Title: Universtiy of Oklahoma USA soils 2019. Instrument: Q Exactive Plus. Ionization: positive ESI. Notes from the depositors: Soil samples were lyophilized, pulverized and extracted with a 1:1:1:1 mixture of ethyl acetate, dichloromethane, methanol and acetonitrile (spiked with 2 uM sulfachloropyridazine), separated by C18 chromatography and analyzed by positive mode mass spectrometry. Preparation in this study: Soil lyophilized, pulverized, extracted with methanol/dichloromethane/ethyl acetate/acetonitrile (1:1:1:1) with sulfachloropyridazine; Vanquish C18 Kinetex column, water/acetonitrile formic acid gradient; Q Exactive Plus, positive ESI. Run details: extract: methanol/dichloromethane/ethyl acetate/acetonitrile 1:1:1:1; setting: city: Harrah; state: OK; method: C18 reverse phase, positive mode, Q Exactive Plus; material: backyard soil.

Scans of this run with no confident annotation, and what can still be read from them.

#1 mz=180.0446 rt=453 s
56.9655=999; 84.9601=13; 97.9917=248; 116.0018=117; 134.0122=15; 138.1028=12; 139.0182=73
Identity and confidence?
Likely calcium adduct ion: CaC6H10N3O+. (p = 0.90)

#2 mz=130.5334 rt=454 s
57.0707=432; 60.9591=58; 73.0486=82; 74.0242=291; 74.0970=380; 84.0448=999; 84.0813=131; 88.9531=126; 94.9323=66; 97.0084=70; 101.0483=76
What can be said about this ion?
Unassigned.

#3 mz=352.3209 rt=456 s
55.0186=51 (C3H3O+); 55.0550=175 (C4H7+); 57.0706=281 (C4H9+); 66.9644=30; 67.0548=515 (C5H7+); 69.0706=223 (C5H9+); 71.0861=150 (C5H11+); 73.9960=27; 79.0547=126 (C6H7+); 81.0703=905 (C6H9+); 83.0860=202 (C6H11+); 91.9784=26; 93.0704=116 (C7H9+); 95.0859=813 (C7H11+); 97.0650=42 (C6H9O+); 97.1015=63 (C7H13+); 107.0860=54 (C8H11+); 109.1014=364 (C8H13+); 119.0852=34; 121.1011=43 (C9H13+); 123.1167=221 (C9H15+); 133.1014=42 (C10H13+); 137.1324=42 (C10H17+); 151.1486=42 (C11H19+); 218.8602=34; 231.7881=32; 251.1985=35; 299.2708=39; 317.2834=38; 335.2936=999 (C22H39O2+ (loss of NH3)); 352.3192=295 (C22H42NO2+ precursor)
What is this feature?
Tentatively the lipid FA 22:3 (C22H38O2, [M+NH4]+). (p = 0.50)

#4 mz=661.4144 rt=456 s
95.9602=42; 120.8653=42; 135.1554=47; 150.0522=200; 180.9315=50; 222.1104=260; 377.2038=231; 430.2612=47 (C25H36NO5+); 443.2017=45; 462.2562=48 (C22H37N3NaO6+ (loss of C11H21NO2)); 476.2706=286; 661.4131=999 (C33H58N4NaO8+ precursor)
Which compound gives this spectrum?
Ion C33H58N4NaO8+, likely [M+Na]+ of C33H58N4O8; structure open. This scan alone may not settle the call. (p = 0.79).
Ranked candidates for C33H58N4O8 [M+Na]+: 0.12 Sporidesmolide-I, CC(C)CC1N=C(O)C(C(C)C)N=C(O)C(C(C)C)OC(=O)C(CC(C)C)N(C)C(=O)C(C(C)C)N=C(O)C(C(C)C)OC1=O; 0.10 CC(C)CC1NC(=O)C(C(C)C)NC(=O)CC(C)COC(=O)C(CC(C)C)N(C)C(=O)C(C(C)C)NC(=O)C(C(C)C)OC1=O; 0.78 not listed

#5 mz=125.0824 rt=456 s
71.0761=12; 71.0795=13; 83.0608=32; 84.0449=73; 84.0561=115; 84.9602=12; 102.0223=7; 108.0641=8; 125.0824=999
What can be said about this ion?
By mass alone: 84.0449 C4H6NO+, 83.0608 C4H7N2+. Often a marker: 84.0449 (glutamate or glutamine fragment); isomers are possible.

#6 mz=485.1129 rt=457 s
91.0546=433; 104.0624=25; 105.0702=100 (C8H9+); 133.1012=999 (C10H13+); 147.0801=31; 149.0959=15; 485.1122=695 (C23H21F3N2NaO3S+ precursor)
Annotation?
Best ion formula, uncertain: C23H21F3N2NaO3S+. This ion alone may not settle the call. (p = 0.89)

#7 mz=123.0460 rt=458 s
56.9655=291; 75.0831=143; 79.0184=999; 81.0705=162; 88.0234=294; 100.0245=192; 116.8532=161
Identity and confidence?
By mass alone: 79.0184 C5H3O+.

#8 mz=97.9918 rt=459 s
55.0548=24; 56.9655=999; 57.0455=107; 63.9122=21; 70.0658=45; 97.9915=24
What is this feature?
Likely inorganic or metal-containing ion. This scan alone may not settle the call. (p = 0.77)

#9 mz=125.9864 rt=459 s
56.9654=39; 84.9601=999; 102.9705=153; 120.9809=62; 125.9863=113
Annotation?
Likely calcium adduct ion: CaC3H4NO2+. (p = 0.65)

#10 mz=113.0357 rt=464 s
56.9788=11; 59.0611=15; 68.0500=22; 69.0340=358; 70.0293=453 (C3H4NO+ (loss of HNCO)); 86.0607=88; 90.0011=53; 95.0245=21 (C4H3N2O+ (loss of H2O)); 96.0083=293 (C4H2NO2+ (loss of NH3)); 99.0063=27; 101.0104=15; 113.0347=999 (C4H5N2O2+ precursor)
Best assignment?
[M+H]+ of C4H4N2O2; best candidate, uncertain: Uracil, O=c1cc[nH]c(=O)[nH]1. (p = 0.52).
Ranked candidates for C4H4N2O2 [M+H]+: 0.52 Uracil, O=c1cc[nH]c(=O)[nH]1; 0.48 not listed

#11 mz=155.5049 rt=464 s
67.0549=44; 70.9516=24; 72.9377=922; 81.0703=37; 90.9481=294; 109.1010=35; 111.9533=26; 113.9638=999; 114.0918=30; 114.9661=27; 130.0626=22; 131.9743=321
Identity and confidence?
Likely inorganic or metal-containing ion. (p = 0.80)

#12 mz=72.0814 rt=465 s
50.8315=14; 55.0185=39; 55.0549=295 (C4H7+ (loss of NH3)); 57.0579=79; 63.7157=15; 69.9807=63; 69.9848=65; 72.0813=999 (C4H10N+ precursor)
Which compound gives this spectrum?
Best ion formula, uncertain: C4H10N+. (p = 0.72)

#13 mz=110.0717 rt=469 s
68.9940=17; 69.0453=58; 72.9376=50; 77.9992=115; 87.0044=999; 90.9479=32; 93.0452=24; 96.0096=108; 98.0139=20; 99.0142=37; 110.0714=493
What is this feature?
Ion C5H8N3+, likely [M+H]+ of C5H7N3; structure open. Much of the strong signal is not assigned to this ion.

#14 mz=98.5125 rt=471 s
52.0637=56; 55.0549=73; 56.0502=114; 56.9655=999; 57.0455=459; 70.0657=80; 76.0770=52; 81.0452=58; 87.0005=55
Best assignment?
Not annotated.

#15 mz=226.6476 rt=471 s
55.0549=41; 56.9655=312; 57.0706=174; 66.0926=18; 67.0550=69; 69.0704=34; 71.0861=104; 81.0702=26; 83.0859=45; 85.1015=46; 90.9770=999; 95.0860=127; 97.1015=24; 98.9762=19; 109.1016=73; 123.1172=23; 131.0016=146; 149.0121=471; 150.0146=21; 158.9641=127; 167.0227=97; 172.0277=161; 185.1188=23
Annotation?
Unknown.

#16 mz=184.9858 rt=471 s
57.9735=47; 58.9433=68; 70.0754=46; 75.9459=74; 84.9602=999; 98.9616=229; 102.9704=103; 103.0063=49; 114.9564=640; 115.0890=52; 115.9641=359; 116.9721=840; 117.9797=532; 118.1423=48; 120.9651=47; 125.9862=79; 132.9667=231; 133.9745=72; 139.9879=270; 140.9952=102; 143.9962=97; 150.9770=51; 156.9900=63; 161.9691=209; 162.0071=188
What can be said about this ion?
Likely inorganic or metal-containing ion. (p = 0.80)
